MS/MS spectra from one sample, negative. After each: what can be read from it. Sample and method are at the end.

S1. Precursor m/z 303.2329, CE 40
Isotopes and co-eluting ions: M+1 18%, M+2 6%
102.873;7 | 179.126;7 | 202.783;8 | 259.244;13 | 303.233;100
C20H31O2-; most likely C20H32O2 as [M-H]-. No structure assigned. It comes off at 172 s.

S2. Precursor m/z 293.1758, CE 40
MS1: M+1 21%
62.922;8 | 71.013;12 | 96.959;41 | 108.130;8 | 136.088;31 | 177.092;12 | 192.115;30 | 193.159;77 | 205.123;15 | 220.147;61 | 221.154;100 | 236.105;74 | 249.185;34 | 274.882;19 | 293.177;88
Losses from the precursor: CO2 to 249.185. No confident formula. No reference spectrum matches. It comes off at 173 s.

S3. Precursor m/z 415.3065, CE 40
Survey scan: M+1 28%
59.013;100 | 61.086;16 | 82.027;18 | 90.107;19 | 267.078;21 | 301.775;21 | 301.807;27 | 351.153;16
Tentative composition C23H43O6-. A better scan would help confirm this. Much of the strong signal is not assigned to this ion. It comes off at 173 s.

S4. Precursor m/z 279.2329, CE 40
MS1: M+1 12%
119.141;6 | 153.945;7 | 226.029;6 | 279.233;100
Tentative composition C18H31O2-. It comes off at 173 s.

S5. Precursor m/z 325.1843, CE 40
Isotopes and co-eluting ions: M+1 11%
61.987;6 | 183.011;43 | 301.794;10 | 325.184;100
Tentative composition C18H29O3S-. Likely class: Benzene and substituted derivatives. A better scan would help confirm this. It comes off at 173 s.
Peak assignments: m/z 183.011 C8H7O3S- (C10H22 lost); m/z 325.184 precursor

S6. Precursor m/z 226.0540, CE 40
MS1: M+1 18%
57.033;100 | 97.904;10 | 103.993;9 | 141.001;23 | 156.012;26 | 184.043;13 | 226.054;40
Composition C10H12NO3S-; not identified further. A better scan would help confirm this. It comes off at 174 s.

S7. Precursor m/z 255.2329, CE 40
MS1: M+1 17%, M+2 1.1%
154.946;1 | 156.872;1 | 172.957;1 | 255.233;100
Tentative composition C16H31O2-. It comes off at 174 s.

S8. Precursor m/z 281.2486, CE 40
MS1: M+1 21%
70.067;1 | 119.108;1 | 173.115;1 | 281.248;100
Tentative composition C18H33O2-. It comes off at 175 s.

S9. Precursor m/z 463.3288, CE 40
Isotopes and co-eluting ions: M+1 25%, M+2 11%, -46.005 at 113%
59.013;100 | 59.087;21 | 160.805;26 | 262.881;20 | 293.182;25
Tentative composition C24H47O8-. A better scan would help confirm this. It comes off at 175 s.

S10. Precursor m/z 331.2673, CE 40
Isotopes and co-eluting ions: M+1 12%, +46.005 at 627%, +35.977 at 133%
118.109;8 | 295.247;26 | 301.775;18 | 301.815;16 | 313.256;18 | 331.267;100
Tentative composition C19H39O2S-. A better scan would help confirm this. It comes off at 175 s.
Peak assignments: m/z 295.247 C19H35S- (2 H2O lost); m/z 313.256 C19H37OS- (H2O lost); m/z 331.267 precursor

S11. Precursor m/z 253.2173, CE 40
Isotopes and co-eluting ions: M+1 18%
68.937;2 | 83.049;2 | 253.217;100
Tentative composition C16H29O2-. A better scan would help confirm this. It comes off at 176 s.

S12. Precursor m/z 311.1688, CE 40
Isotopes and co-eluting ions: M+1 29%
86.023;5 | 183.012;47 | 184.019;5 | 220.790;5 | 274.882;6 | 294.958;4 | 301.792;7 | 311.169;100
C17H27O3S-; most likely C17H28O3S as [M-H]-. No structure assigned. Likely class: Benzene and substituted derivatives. A better scan would help confirm this. It comes off at 176 s.
Chance of each structure for C17H28O3S [M-H]-: 4-undecan-6-ylbenzenesulfonic acid, CCCCCC(CCCCC)c1ccc(S(=O)(=O)O)cc1 (6%); 4-undecan-3-ylbenzenesulfonic acid, CCCCCCCCC(CC)c1ccc(S(=O)(=O)O)cc1 (3%); C11-LAS, CCCCCCC(CCCC)c1ccc(S(=O)(=O)O)cc1 (3%); none of these (88%)
Peak assignments: m/z 183.012 C8H7O3S- (C9H20 lost); m/z 184.019 C8H8O3S-•; m/z 311.169 precursor

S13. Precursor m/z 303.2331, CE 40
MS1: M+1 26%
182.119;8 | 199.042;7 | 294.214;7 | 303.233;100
Tentative composition C20H31O2-. It comes off at 176 s.

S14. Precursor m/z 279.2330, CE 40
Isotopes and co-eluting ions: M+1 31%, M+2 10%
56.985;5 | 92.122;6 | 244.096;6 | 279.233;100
Tentative composition C18H31O2-. It comes off at 177 s.

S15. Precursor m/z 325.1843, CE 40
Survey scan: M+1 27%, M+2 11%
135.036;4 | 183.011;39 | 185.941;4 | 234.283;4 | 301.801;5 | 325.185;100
Composition C18H29O3S-; not identified further. A better scan would help confirm this. It comes off at 177 s.

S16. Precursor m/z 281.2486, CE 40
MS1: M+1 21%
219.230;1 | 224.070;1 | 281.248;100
Tentative composition C18H33O2-. A better scan would help confirm this. It comes off at 179 s.

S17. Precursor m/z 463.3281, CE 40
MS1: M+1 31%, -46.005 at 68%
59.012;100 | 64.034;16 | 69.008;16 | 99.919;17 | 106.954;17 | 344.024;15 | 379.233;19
Tentative composition C24H47O8-. A better scan would help confirm this. It comes off at 179 s.

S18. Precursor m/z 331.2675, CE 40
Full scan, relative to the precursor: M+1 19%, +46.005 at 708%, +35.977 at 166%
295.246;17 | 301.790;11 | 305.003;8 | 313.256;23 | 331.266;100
Tentative composition C19H39O2S-. A better scan would help confirm this. It comes off at 180 s.
Peak assignments: m/z 295.246 C19H35S- (2 H2O lost); m/z 313.256 C19H37OS- (H2O lost); m/z 331.266 precursor

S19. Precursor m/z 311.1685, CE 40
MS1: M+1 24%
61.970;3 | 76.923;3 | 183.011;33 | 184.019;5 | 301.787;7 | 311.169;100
C17H27O3S-; most likely C17H28O3S as [M-H]-. No structure assigned. Likely class: Benzene and substituted derivatives. It comes off at 180 s.
Chance of each structure for C17H28O3S [M-H]-: C11-LAS, CCCCCCC(CCCC)c1ccc(S(=O)(=O)O)cc1 (28%); 4-undecan-3-ylbenzenesulfonic acid, CCCCCCCCC(CC)c1ccc(S(=O)(=O)O)cc1 (18%); 4-undecylbenzenesulfonic acid, CCCCCCCCCCCc1ccc(S(=O)(=O)O)cc1 (10%); 4-undecan-2-ylbenzenesulfonic acid, CCCCCCCCCC(C)c1ccc(S(=O)(=O)O)cc1 (4%); none of these (40%)
Peak assignments: m/z 183.011 C8H7O3S- (C9H20 lost); m/z 311.169 precursor

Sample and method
Mass spectrometer: Thermo Q Exactive HF hybrid Orbitrap
Sample metadata: run type: blank
Project: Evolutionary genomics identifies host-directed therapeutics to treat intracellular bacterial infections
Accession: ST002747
